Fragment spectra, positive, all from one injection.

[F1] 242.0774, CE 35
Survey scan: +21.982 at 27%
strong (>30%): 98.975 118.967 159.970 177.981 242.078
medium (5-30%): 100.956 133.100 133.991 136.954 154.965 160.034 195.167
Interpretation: Reads as inorganic or metal-containing ion. Confidence 0.80. Elutes at 6.8 min.

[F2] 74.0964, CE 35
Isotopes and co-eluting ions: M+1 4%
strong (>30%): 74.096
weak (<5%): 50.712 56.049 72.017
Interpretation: Composition C4H12N+; not identified further. This scan alone may not settle the call. Elutes at 6.8 min.

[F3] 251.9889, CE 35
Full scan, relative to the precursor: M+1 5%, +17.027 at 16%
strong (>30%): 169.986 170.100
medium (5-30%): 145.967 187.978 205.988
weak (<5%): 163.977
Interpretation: Reads as inorganic or metal-containing ion. Confidence 0.80. Elutes at 6.9 min.

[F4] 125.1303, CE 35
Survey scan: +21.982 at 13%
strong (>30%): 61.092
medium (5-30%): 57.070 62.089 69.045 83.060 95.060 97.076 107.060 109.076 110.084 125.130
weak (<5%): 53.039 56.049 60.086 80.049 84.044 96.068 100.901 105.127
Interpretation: No annotation. Elutes at 6.8 min.

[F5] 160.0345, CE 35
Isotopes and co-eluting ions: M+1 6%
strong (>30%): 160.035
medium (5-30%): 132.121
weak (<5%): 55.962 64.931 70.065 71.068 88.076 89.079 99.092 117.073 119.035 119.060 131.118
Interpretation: Not annotated. Elutes at 6.9 min.

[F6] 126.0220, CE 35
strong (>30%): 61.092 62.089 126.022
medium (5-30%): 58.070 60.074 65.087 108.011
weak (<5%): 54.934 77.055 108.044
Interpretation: Composition C2H8NO3S+; not identified further. Some main peaks are unassigned, so the spectrum may be mixed. The spectrum may be mixed. Elutes at 6.9 min.

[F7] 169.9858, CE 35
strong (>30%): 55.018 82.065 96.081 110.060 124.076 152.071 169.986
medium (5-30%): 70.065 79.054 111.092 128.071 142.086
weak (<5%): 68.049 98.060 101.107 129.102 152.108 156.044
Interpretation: No annotation. The spectrum may be mixed. Elutes at 6.9 min.

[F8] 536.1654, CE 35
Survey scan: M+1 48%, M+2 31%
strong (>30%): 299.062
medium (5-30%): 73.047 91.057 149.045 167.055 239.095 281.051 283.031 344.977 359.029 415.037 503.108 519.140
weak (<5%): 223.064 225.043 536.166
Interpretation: Reads as siloxane background ion. Confidence 0.95. Elutes at 6.8 min.

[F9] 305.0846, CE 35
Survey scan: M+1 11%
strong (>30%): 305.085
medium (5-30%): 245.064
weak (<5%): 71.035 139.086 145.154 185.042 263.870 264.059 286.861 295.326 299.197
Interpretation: Precursor loses C2H4O2 to 245.064. Fragment formulas: 245.064 C8H14NaO7+, 185.042 C6H10NaO5+. Ion formula probably C10H18NaO9+. Confidence 0.71. Elutes at 6.9 min.

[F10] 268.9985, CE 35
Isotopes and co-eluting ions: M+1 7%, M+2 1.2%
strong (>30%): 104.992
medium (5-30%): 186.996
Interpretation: Likely salt cluster ion: C6H9O6Na4+. Confidence 0.97. Elutes at 6.9 min.

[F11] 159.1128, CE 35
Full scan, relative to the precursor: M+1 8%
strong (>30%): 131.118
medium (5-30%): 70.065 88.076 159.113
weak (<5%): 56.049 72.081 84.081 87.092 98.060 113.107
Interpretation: Precursor loses CO to 131.118. Fragments: 131.118 C6H15N2O+, 113.107 C6H13N2+, 88.076 C4H10NO+, 70.065 C4H8N+. Likely 4-(2-hydroxyethyl)piperazine-1-carbaldehyde, O=CN1CCN(CCO)CC1 (C7H14N2O2, [M+H]+). Class: Diazinanes. Confidence 0.74. Elutes at 6.8 min.
Ranked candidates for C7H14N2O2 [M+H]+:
  4-(2-hydroxyethyl)piperazine-1-carbaldehyde, O=CN1CCN(CCO)CC1: 0.74
  1-(2-hydroxyethyl)-3-methylpiperazin-2-one, CC1NCCN(CCO)C1=O: 0.03
  not listed: 0.23

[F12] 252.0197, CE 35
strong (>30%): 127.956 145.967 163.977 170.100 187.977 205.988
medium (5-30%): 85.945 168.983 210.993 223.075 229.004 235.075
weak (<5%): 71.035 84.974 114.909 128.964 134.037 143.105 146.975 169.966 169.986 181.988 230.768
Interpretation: Reads as inorganic or metal-containing ion. Confidence 0.80. Elutes at 6.8 min.

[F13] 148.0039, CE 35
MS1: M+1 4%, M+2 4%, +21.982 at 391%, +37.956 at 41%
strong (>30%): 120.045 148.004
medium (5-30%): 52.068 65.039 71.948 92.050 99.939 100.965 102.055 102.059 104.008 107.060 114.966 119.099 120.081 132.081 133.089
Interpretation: Composition C2H7NNaO3S+; not identified further. Another ion of the same compound would help confirm this. Elutes at 6.9 min.

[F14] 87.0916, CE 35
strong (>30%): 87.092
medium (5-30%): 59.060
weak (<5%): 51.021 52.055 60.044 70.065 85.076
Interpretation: Precursor loses NH3 to 70.065, C2H4 to 59.060. Assigned ions: 70.065 C4H8N+, 59.060 C2H7N2+. C4H11N2+; most likely C4H10N2 as [M+H]+. No structure assigned. Confidence 0.84. The spectrum may be mixed. Elutes at 6.8 min.
Ranked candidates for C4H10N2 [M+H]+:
  Piperazine, C1CNCCN1: 0.22
  2-methylazetidin-2-amine, CC1(N)CCN1: 0.05
  pyrrolidin-3-amine, NC1CCNC1: 0.04
  not listed: 0.69

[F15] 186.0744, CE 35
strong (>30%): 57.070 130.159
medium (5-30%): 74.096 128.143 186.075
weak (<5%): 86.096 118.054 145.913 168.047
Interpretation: Small ions: 74.096 C4H12N+, 57.070 C4H9+. The spectrum may be mixed. Elutes at 6.9 min.

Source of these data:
Source: Homo sapiens
MS platform: Thermo Orbitrap Fusion Lumos Tribrid
Clinical group: leukemia
Material: pre-infusion CD19 CAR-T cells
Method: HILIC positive mode
Sample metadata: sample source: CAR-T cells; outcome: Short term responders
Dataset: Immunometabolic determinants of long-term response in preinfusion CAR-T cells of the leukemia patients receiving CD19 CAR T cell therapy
